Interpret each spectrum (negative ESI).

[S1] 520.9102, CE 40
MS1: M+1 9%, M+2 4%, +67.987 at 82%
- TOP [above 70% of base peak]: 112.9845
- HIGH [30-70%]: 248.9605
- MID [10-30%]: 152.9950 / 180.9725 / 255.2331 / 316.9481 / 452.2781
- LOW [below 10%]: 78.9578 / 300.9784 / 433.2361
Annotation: Probably not a sample metabolite as such: salt cluster ion, C8O8F12Na3-. Confidence 0.53. tR 9.1 min.

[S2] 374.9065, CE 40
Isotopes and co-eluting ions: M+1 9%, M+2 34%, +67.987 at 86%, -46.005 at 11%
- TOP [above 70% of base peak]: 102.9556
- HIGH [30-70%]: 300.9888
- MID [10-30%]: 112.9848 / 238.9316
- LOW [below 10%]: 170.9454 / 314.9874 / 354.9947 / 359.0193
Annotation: Probably not a sample metabolite as such: salt cluster ion, C5H5O10ClNa5-. A better scan would help confirm this. Confidence 0.95. tR 9.1 min.

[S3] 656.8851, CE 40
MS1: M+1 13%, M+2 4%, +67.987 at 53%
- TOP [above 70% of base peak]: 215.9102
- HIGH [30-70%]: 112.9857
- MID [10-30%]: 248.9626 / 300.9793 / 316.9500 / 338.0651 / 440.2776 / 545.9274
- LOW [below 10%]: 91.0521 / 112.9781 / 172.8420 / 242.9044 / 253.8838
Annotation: Reads as inorganic or metal-containing ion. A better scan would help confirm this. Confidence 0.78. tR 9.1 min.

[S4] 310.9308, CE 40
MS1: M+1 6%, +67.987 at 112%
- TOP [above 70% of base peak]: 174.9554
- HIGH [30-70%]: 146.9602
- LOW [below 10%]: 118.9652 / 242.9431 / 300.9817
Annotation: Reads as inorganic or metal-containing ion. Confidence 0.80. tR 9.1 min.

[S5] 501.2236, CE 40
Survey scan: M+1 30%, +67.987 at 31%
- TOP [above 70% of base peak]: 152.9950
- HIGH [30-70%]: 78.9579 [O3P-] / 214.0338 / 433.2369
- MID [10-30%]: 214.0087 / 300.9964
- LOW [below 10%]: 96.9692 [H2O4P-] / 171.0076 / 216.0381
Annotation: Likely the lipid LPA 18:2 (C21H39O7P, [M-H+HCOONa]-). This ion alone may not settle the call. Confidence 0.72. tR 9.2 min.

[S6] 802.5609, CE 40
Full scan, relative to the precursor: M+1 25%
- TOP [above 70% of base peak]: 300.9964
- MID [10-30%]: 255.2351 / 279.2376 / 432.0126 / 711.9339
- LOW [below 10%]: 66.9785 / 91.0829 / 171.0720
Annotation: Composition C43H81NO10P-; not identified further. A better scan would help confirm this. tR 9.2 min.

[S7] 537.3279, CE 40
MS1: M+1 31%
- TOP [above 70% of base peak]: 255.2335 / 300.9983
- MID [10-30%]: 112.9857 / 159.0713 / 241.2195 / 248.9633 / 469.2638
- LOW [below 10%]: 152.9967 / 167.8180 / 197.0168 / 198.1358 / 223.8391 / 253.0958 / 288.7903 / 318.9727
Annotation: Tentative composition C26H49O11-. A better scan would help confirm this. Much of the strong signal is not assigned to this ion. tR 9.2 min.

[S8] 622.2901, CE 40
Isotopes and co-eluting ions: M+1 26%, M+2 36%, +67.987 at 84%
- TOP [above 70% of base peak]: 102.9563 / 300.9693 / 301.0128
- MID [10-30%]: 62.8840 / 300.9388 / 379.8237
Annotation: Tentative composition C27H51ClNNaO9P-. This ion alone may not settle the call. tR 9.2 min.

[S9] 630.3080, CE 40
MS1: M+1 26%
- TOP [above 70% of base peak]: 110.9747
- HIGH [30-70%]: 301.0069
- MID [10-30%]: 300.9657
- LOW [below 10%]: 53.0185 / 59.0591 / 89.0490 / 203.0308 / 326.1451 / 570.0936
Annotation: Tentative formulas, best first: C29H50N3O8P2-, score 0.12. tR 9.2 min.

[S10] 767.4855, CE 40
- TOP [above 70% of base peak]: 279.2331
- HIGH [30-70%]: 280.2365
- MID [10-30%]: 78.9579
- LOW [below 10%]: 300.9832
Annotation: Composition C42H72O10P-; not identified further. The spectrum may be mixed. tR 9.2 min.

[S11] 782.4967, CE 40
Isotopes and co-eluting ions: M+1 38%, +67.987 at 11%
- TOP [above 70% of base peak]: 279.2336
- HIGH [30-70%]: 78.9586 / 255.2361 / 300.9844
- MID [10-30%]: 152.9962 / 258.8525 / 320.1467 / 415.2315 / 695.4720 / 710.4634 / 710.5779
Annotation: Tentative composition C42H73NO10P-. A better scan would help confirm this. tR 9.2 min.

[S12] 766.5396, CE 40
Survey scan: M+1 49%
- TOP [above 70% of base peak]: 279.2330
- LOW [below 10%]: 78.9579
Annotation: Composition C43H77NO8P-; not identified further. A better scan would help confirm this. tR 9.2 min.

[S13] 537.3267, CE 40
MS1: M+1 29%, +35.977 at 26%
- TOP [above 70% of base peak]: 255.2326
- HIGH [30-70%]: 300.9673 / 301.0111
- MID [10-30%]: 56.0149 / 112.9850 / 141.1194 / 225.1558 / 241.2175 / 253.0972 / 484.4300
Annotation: Tentative composition C26H49O11-. A better scan would help confirm this. Much of the strong signal is not assigned to this ion. tR 9.2 min.

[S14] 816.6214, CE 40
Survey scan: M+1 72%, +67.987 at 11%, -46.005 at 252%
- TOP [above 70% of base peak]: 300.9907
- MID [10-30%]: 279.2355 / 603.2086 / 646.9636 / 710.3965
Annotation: Tentative composition C45H86NO11-. This ion alone may not settle the call. Much of the strong signal is not assigned to this ion. tR 9.2 min.

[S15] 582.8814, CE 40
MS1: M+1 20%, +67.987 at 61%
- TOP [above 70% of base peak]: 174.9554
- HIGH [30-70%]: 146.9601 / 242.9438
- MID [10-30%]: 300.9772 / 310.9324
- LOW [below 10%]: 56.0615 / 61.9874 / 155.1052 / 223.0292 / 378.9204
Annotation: Reads as inorganic or metal-containing ion. Confidence 0.80. tR 9.2 min.

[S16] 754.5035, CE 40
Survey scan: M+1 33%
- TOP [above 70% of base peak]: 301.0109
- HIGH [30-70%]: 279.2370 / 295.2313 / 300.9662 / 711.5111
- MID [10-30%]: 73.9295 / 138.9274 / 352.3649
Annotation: Tentative composition C41H73NO9P-. A better scan would help confirm this. Much of the strong signal is not assigned to this ion. tR 9.2 min.

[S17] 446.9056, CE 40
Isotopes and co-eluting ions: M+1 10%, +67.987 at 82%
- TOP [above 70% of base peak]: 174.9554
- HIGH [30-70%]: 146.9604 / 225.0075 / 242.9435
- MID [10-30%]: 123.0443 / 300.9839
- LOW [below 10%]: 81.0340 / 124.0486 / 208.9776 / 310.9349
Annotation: No annotation. tR 9.2 min.

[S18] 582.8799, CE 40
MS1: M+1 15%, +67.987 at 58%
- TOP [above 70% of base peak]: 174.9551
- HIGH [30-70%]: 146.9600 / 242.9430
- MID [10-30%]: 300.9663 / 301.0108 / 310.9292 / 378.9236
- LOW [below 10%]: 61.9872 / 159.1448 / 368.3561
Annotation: Reads as inorganic or metal-containing ion. Confidence 0.80. tR 9.2 min.

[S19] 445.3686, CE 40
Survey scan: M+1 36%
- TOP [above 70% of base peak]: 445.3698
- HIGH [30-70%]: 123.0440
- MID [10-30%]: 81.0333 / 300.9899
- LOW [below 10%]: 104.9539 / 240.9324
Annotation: Tentative formulas, best first: C29H49O3-, score 0.79. Top candidate: [M-H]- of C29H50O3. If C29H49O3-: peaks explained: 123.0440 C7H7O2-, 81.0333 C5H5O-. tR 9.2 min.

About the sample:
Sample origin: Triticum aestivum
Instrument: Thermo Q Exactive HF-X Orbitrap
Study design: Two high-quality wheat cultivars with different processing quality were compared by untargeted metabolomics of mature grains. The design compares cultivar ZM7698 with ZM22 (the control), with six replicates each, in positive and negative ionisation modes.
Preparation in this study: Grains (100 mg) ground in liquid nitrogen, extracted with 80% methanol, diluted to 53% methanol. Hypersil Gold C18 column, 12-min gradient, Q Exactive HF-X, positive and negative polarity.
This injection: extract: 80% methanol; method: negative polarity, C18; material: grain; strain: Zhengmai 7698
Title: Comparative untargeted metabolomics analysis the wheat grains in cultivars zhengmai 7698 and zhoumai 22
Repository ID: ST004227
